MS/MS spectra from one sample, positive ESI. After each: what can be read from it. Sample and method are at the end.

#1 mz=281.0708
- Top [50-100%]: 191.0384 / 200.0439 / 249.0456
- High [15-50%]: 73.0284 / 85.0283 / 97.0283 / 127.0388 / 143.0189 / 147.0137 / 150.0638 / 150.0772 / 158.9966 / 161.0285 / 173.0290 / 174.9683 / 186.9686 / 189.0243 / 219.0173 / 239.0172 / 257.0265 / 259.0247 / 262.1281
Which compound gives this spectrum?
Losses from the precursor: CH4O to 249.0456. Small ions: 97.0283 C5H5O2+, 85.0283 C4H5O2+, 73.0284 C3H5O2+. No formula scored well. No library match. Elutes at 0.3 min.

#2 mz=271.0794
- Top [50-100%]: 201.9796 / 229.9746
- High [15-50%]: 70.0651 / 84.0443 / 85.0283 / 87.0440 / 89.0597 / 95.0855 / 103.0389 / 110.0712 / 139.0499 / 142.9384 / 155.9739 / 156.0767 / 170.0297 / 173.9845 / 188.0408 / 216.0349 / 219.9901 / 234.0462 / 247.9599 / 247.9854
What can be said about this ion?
Small ions: 156.0767 C6H10N3O2+, 139.0499 C6H7N2O2+, 110.0712 C5H8N3+, 103.0389 C4H7O3+, 95.0855 C7H11+, 89.0597 C4H9O2+, 87.0440 C4H7O2+, 85.0283 C4H5O2+, 84.0443 C4H6NO+, 70.0651 C4H8N+. Possible markers: 110.0712 (histidine immonium), 89.0597 (polyethylene glycol unit), 84.0443 (glutamate or glutamine fragment). No formula scored well. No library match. Elutes at 0.4 min.

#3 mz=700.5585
- Top [50-100%]: 59.0493 [C3H7O+] / 89.0596 [C4H9O2+] / 133.0858 [C6H13O3+]
- High [15-50%]: 57.0701 [C4H9+] / 87.0440 [C4H7O2+] / 97.1011 [C7H13+] / 103.0753 [C5H11O2+] / 173.1534 [C10H21O2+] / 177.1119 [C8H17O4+]
- Mid [4-15%]: 69.0699 [C5H9+] / 71.0855 [C5H11+] / 83.0854 [C6H11+] / 85.1012 [C6H13+] / 101.0597 [C5H9O2+] / 111.1167 [C8H15+] / 115.1117 [C7H15O+] / 117.0908 [C6H13O2+] / 130.0862 / 147.1014 [C7H15O3+] / 283.1748 [C12H27O7+] / 285.2778 [C18H37O2+] / 311.2947 [C20H39O2+]
What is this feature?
Best ion formula, uncertain: C36H78NO11+. Confidence 0.77. Elutes at 8.1 min.
Structure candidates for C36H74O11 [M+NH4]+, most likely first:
CCCCCCCCCCCCCCCCOCCOCCOCCOCCOCCOCCOCCOCCOCCOCCO 0.04
CCCCCCCCCCCCOCC(C)OCC(C)OCC(C)OCC(C)OCCOCCOCCOCCOCCOCCO 0.04
CCCCCCCCCCCCCCOCC(C)OCC(C)OCCOCCOCCOCCOCCOCCOCCOCCO (in silico) 0.03
not listed 0.89

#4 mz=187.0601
- Top [50-100%]: 87.0440 [C4H7O2+] / 123.0803
- High [15-50%]: 67.0543 [C5H7+] / 81.0698 [C6H9+] / 83.0490 [C5H7O+] / 88.0215 / 95.0854 / 101.0597 [C5H9O2+] / 111.0441 [C6H7O2+] / 115.0389 [C5H7O3+] / 127.0389 [C6H7O3+] / 129.0546 [C6H9O3+] / 141.0909 / 147.0650 / 151.0753 / 154.0578 / 155.0338 [C7H7O4+] / 169.0857
- Mid [4-15%]: 55.0545 [C4H7+] / 85.0284 [C4H5O2+] / 109.0647 [C7H9O+] / 127.0752
Best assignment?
Composition C8H11O5+; not identified further. Confidence 0.99. Elutes at 1.5 min.

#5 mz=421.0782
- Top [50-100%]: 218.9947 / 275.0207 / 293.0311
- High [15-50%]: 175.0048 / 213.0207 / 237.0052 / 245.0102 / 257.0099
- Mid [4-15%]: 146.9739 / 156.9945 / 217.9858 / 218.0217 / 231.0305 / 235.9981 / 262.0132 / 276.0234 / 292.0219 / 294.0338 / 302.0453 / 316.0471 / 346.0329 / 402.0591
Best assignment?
Losses from the precursor: C6H10O4 to 275.0207. No formula scored well. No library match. Elutes at 0.7 min.

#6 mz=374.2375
- Top [50-100%]: 89.0596 [C4H9O2+] / 133.0856 [C6H13O3+] / 357.2116 [C15H33O9+]
- High [15-50%]: 57.0336 [C3H5O+] / 101.0597 [C5H9O2+] / 145.0859 [C7H13O3+]
- Mid [4-15%]: 70.0652 / 86.0964 / 87.0440 [C4H7O2+] / 107.0700 [C4H11O3+] / 113.0597 [C6H9O2+] / 123.0440 [C7H7O2+] / 149.0592 [C9H9O2+] / 177.1115 [C8H17O4+] / 189.1116 [C9H17O4+] / 195.1226 [C8H19O5+] / 207.1219 / 251.1493 / 315.1479 / 358.2147
- Low [0-4%]: 151.0963 / 163.0965
Annotation?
[M+NH4]+ of C15H32O9; a weak lead is 1,3-bis[2-[2-(2-hydroxyethoxy)ethoxy]ethoxy]propan-2-ol, OCCOCCOCCOCC(O)COCCOCCOCCO or something close to it. Confidence 0.50. Elutes at 1.3 min.
Structure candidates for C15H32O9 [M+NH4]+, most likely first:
1,3-bis[2-[2-(2-hydroxyethoxy)ethoxy]ethoxy]propan-2-ol, OCCOCCOCCOCC(O)COCCOCCOCCO 0.17
OCCOCCOCC(COCCOCCO)OCCOCCO 0.07
OCCOCCOCCOCCOCCOCCOCC(O)CO 0.04
not listed 0.72

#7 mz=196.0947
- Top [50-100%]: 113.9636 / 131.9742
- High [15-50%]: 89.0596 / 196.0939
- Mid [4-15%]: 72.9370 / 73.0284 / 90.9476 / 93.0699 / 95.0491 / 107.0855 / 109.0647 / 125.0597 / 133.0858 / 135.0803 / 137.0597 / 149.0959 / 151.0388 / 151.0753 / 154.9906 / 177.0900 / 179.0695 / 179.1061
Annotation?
Small ions: 149.0959 C10H13O+, 135.0803 C9H11O+, 133.0858 C6H13O3+, 109.0647 C7H9O+, 89.0596 C4H9O2+. Possible markers: 89.0596 (polyethylene glycol unit). No formula scored well. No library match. Elutes at 1.2 min.

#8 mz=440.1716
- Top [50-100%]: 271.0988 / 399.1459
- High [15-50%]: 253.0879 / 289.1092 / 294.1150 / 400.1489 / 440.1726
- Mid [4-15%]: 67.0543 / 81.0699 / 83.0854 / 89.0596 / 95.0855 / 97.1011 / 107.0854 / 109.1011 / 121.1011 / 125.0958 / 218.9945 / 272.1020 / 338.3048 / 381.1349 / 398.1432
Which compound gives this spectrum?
Losses from the precursor: C6H10O4 to 294.1150. Small ions: 125.0958 C8H13O+, 121.1011 C9H13+, 109.1011 C8H13+, 107.0854 C8H11+, 97.1011 C7H13+, 95.0855 C7H11+, 89.0596 C4H9O2+, 83.0854 C6H11+, 81.0699 C6H9+, 67.0543 C5H7+. No formula scored well. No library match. Elutes at 5.7 min.

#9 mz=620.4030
- Top [50-100%]: 89.0596 [C4H9O2+] / 133.0858 [C6H13O3+] / 523.4207 [C28H59O8+]
- High [15-50%]: 57.0702 [C4H9+] / 71.0855 [C5H11+] / 85.1011 [C6H13+] / 177.1119 [C8H17O4+] / 540.4474
- Mid [4-15%]: 69.0699 [C5H9+] / 73.0648 [C4H9O+] / 81.0698 [C6H9+] / 83.0855 [C6H11+] / 87.0439 [C4H7O2+] / 95.0855 [C7H11+] / 97.1011 [C7H13+] / 109.1010 [C8H13+] / 117.0910 [C6H13O2+] / 130.0864 / 285.2780 [C18H37O2+] / 327.2009 [C14H31O8+] / 329.3042 [C20H41O3+] / 524.4243
Best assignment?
[M+NH4]+ of C28H58O11S; a weak lead is CCCCCCCCCCCCCCOCCOCCOCCOCCOCCOCCOCCOS(=O)(=O)O or something close to it. Class: Organic sulfuric acids and derivatives. Confidence 0.70. Elutes at 7.7 min.
Structure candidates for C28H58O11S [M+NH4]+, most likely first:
CCCCCCCCCCCCCCOCCOCCOCCOCCOCCOCCOCCOS(=O)(=O)O 0.70
not listed 0.30

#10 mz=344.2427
- Top [50-100%]: 134.0446 [C4H8NO4+]
- High [15-50%]: 88.0392 [C3H6NO2+] / 95.0855 [C7H11+] / 116.0341 [C4H6NO3+]
- Mid [4-15%]: 57.0701 [C4H9+] / 67.0543 [C5H7+] / 69.0700 [C5H9+] / 71.0855 [C5H11+] / 74.0236 [C2H4NO2+] / 81.0699 [C6H9+] / 83.0854 [C6H11+] / 85.1010 [C6H13+] / 97.1012 [C7H13+] / 109.1011 [C8H13+] / 116.1069 [C6H14NO+] / 123.1166 [C9H15+] / 211.2057 [C14H27O+] / 240.2322 [C15H30NO+]
- Low [0-4%]: 55.0545 / 101.0596 / 111.1166 / 129.0545
What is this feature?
[M+H]+ of C18H33NO5; a weak lead is N-Myristoyl Aspartic acid, CCCCCCCCCCCCCC(=O)NC(CC(=O)O)C(=O)O or something close to it. Class: Carboxylic acids and derivatives. Confidence 0.64. Elutes at 6.5 min.
Structure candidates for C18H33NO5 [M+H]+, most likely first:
N-Myristoyl Aspartic acid, CCCCCCCCCCCCCC(=O)NC(CC(=O)O)C(=O)O 0.64
not listed 0.36

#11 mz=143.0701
- Top [50-100%]: 55.0545 [C4H7+] / 83.0491 [C5H7O+] / 97.0647 [C6H9O+] / 120.0235 / 143.0702 [C7H11O3+ (precursor)]
- High [15-50%]: 71.0491 [C4H7O+] / 79.0542 [C6H7+] / 81.0699 [C6H9+] / 83.0854 / 97.1011 / 98.0599 / 107.0854 / 125.0232 / 125.0596 [C7H9O2+] / 125.0960
- Mid [4-15%]: 69.0335 [C4H5O+] / 69.0699 [C5H9+] / 85.0648 [C5H9O+] / 97.0076 / 97.0284 [C5H5O2+] / 98.0679 / 101.0597 [C5H9O2+]
What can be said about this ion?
Composition C7H11O3+; not identified further. Confidence 0.99. Elutes at 3.0 min.

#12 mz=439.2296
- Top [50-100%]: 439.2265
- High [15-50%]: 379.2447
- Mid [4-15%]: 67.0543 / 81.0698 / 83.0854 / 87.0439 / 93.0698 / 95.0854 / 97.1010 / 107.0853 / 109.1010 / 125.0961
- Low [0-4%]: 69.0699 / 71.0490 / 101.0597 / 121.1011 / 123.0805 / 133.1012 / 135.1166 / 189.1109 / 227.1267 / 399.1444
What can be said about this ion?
Small ions: 135.1166 C10H15+, 133.1012 C10H13+, 125.0961 C8H13O+, 123.0805 C8H11O+, 121.1011 C9H13+, 109.1010 C8H13+, 107.0853 C8H11+, 101.0597 C5H9O2+, 97.1010 C7H13+, 95.0854 C7H11+, 93.0698 C7H9+, 87.0439 C4H7O2+, 83.0854 C6H11+, 81.0698 C6H9+, 71.0490 C4H7O+, 69.0699 C5H9+, 67.0543 C5H7+. Candidate ion formulas, none certain: C21H36NaO8+ (87% of fragment height). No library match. Elutes at 5.6 min.

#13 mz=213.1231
- Top [50-100%]: 85.0647 [C5H9O+] / 152.1068 [C9H14NO+] / 153.0908 [C9H13O2+]
- High [15-50%]: 61.0398 / 88.0757 [C4H10NO+] / 93.0698 [C7H9+] / 107.0854 [C8H11+] / 109.0648 [C7H9O+] / 125.0596 [C7H9O2+] / 135.0803 [C9H11O+] / 149.9402 / 151.0389 / 167.0699 [C9H11O3+] / 169.0858 [C9H13O3+] / 170.1174 [C9H16NO2+] / 177.0906 / 195.0997
- Mid [4-15%]: 84.0807 [C5H10N+] / 95.0490 [C6H7O+] / 95.0854 [C7H11+] / 149.0959 / 195.0646
Which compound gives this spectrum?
Likely formula C10H16N2O3 ([M+H]+, ion C10H17N2O3+). Confidence 0.74. Elutes at 0.9 min.

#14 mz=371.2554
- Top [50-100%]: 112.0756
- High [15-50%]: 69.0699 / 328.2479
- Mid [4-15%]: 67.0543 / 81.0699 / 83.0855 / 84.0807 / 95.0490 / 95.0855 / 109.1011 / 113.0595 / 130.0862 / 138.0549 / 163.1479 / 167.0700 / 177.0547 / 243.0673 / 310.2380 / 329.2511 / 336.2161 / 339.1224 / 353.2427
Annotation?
Small ions: 163.1479 C12H19+, 138.0549 C7H8NO2+, 113.0595 C6H9O2+, 112.0756 C6H10NO+, 109.1011 C8H13+, 95.0855 C7H11+, 95.0490 C6H7O+, 84.0807 C5H10N+, 81.0699 C6H9+, 69.0699 C5H9+, 67.0543 C5H7+. No formula scored well. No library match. Elutes at 5.1 min.

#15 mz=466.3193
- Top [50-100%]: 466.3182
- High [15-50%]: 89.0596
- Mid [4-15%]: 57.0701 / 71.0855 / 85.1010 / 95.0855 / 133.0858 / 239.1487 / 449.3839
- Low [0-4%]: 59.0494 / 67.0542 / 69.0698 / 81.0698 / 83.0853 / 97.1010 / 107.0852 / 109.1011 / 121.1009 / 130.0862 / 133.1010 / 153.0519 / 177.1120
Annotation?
Small ions: 133.1010 C10H13+, 133.0858 C6H13O3+, 130.0862 C6H12NO2+, 121.1009 C9H13+, 109.1011 C8H13+, 107.0852 C8H11+, 97.1010 C7H13+, 95.0855 C7H11+, 89.0596 C4H9O2+, 85.1010 C6H13+, 83.0853 C6H11+, 81.0698 C6H9+, 71.0855 C5H11+, 69.0698 C5H9+, 67.0542 C5H7+, 59.0494 C3H7O+, 57.0701 C4H9+. Possible markers: 133.0858 (polyethylene glycol unit), 89.0596 (polyethylene glycol unit). Candidate ion formulas, none certain: C23H48NO6S+ (90% of fragment height). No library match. Elutes at 8.6 min.

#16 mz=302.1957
- Top [50-100%]: 137.0596 [C8H9O2+] / 261.1095
- High [15-50%]: 84.0807 [C5H10N+] / 86.0599 [C4H8NO+] / 114.0549 [C5H8NO2+] / 115.0389 [C5H7O3+] / 135.1167 [C10H15+] / 153.1271 [C10H17O+] / 170.1538 [C10H20NO+]
- Mid [4-15%]: 69.0700 [C5H9+] / 81.0699 [C6H9+] / 87.0439 [C4H7O2+] / 93.0698 [C7H9+] / 95.0855 [C7H11+] / 107.0854 [C8H11+] / 109.1012 [C8H13+] / 133.1010 [C10H13+] / 151.0387 [C8H7O3+] / 151.1117 [C10H15O+] / 243.1008 / 262.1126 / 271.0964
Identity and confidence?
Best ion formula, uncertain: C15H28NO5+. Confidence 0.76. Elutes at 4.5 min.

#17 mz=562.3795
- Top [50-100%]: 89.0596 [C4H9O2+] / 103.0753 [C5H11O2+] / 133.0858 [C6H13O3+]
- High [15-50%]: 59.0494 [C3H7O+] / 87.0440 [C4H7O2+] / 147.1014 [C7H15O3+] / 177.1121 [C8H17O4+] / 562.3806 [C25H56NO12+ (precursor)]
- Mid [4-15%]: 73.0283 [C3H5O2+] / 103.0391 [C4H7O3+] / 131.0704 [C6H11O3+] / 175.0970 [C8H15O4+] / 221.1381 [C10H21O5+] / 459.2795 [C20H43O11+] / 517.3223 [C23H49O12+]
- Low [0-4%]: 73.0647 / 113.0595 / 117.0910 / 130.0863 / 134.0893 / 167.0705 / 191.1277
What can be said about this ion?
Best ion formula, uncertain: C25H56NO12+. Confidence 0.70. Elutes at 3.4 min.

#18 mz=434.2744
- Top [50-100%]: 101.0596 [C5H9O2+] / 111.0440 [C6H7O2+] / 129.0544 [C6H9O3+] / 147.0650 [C6H11O4+] / 181.1586 [C12H21O+] / 199.1690 [C12H23O2+] / 327.2159 [C18H31O5+] / 394.1992
- High [15-50%]: 55.0545 [C4H7+] / 69.0700 [C5H9+] / 81.0698 [C6H9+] / 83.0489 [C5H7O+] / 83.0855 [C6H11+] / 93.0697 [C7H9+] / 95.0855 [C7H11+] / 97.1012 [C7H13+] / 107.0855 [C8H11+] / 109.1011 [C8H13+] / 121.1012 [C9H13+] / 163.1479 [C12H19+] / 294.2790 [C19H36NO+] / 309.2047
Best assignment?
Composition C21H40NO8+; not identified further. Confidence 0.97. Elutes at 6.1 min.

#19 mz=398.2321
- Top [50-100%]: 149.0231 [C8H5O3+]
- High [15-50%]: 134.1174 [C6H16NO2+] / 398.2305 [C24H32NO4+ (precursor)]
- Mid [4-15%]: 57.0701 [C4H9+] / 67.0543 [C5H7+] / 85.1011 [C6H13+] / 95.0854 [C7H11+] / 98.0963 [C6H12N+] / 109.1010 [C8H13+] / 116.1068 [C6H14NO+] / 150.0265 / 296.1275 [C18H18NO3+] / 380.3521
- Low [0-4%]: 69.0699 / 71.0855 / 81.0698 / 83.0855 / 86.0963 / 97.1011 / 132.1018 / 190.0494 / 240.1018
What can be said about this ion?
[M+H]+ of C24H31NO4, probably Diethylamino hydroxybenzoyl hexyl benzoate, CCCCCCOC(=O)c1ccccc1C(=O)c1ccc(N(CC)CC)cc1O. Confidence 0.78. Elutes at 8.0 min.
Structure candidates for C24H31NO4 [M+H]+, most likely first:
Diethylamino hydroxybenzoyl hexyl benzoate, CCCCCCOC(=O)c1ccccc1C(=O)c1ccc(N(CC)CC)cc1O 0.78
hexyl 2-[3-(diethylamino)-2-hydroxybenzoyl]benzoate, CCCCCCOC(=O)c1ccccc1C(=O)c1cccc(N(CC)CC)c1O 0.06
not listed 0.16

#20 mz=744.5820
- Top [50-100%]: 89.0596 [C4H9O2+] / 133.0857 [C6H13O3+]
- High [15-50%]: 59.0494 [C3H7O+] / 71.0855 [C5H11+] / 87.0440 [C4H7O2+] / 97.1011 [C7H13+] / 103.0752 [C5H11O2+] / 177.1120 [C8H17O4+]
- Mid [4-15%]: 57.0701 [C4H9+] / 69.0699 [C5H9+] / 73.0283 [C3H5O2+] / 81.0697 [C6H9+] / 83.0854 [C6H11+] / 85.1011 [C6H13+] / 101.0595 [C5H9O2+] / 111.1167 [C8H15+] / 117.0908 [C6H13O2+] / 130.0864 / 131.0702 [C6H11O3+] / 147.1018 [C7H15O3+] / 311.2935 [C20H39O2+] / 327.2002 [C14H31O8+]
Best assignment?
Likely formula C38H78O12 ([M+NH4]+, ion C38H82NO12+). Class: Organooxygen compounds. Confidence 0.75. Elutes at 8.1 min.
Structure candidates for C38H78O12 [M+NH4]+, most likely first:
CCCCCCCCCCCCCCCCOCCOCCOCCOCCOCCOCCOCCOCCOCCOCCOCCO 0.38
CCCCCCCCOCCOCCOCCOCCOCCOCCOCCOCCOCCOCCOCCOCCCCCCCC 0.16
not listed 0.46

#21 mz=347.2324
- Top [50-100%]: 101.0596 [C5H9O2+] / 111.0439 [C6H7O2+] / 129.0544 [C6H9O3+] / 147.0649
- High [15-50%]: 55.0545 [C4H7+] / 83.0490 [C5H7O+] / 91.0541 [C7H7+] / 102.0629 / 112.0472 / 130.0578 / 148.0683 / 163.1479 [C12H19+] / 164.1512 / 181.1584 [C12H21O+] / 182.1619 / 199.1690 [C12H23O2+] / 200.1724
- Mid [4-15%]: 81.0698 [C6H9+] / 83.0854 [C6H11+] / 254.2474 / 310.2087 / 328.2195
What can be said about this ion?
Best ion formula, uncertain: C20H31N2O3+. Confidence 0.61. Elutes at 5.7 min.

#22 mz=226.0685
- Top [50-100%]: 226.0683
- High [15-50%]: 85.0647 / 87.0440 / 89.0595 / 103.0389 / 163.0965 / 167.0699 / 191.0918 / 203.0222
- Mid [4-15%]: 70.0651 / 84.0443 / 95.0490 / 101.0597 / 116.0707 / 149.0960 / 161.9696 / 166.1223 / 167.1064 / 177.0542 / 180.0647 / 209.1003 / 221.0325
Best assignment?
Composition C8H13NNaO5+; not identified further. Another ion of the same compound would help confirm this. Elutes at 0.5 min.

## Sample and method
Source given for the study: built environment
Instrument: Q Exactive
Preparation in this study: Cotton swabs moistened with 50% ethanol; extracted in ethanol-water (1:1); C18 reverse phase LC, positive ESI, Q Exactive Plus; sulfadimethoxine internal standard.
This injection: setting: research building; surface location: door_handle_lab; method: C18 positive ESI Q Exactive Plus; material: metal surface swab; extract: 50% ethanol
Title: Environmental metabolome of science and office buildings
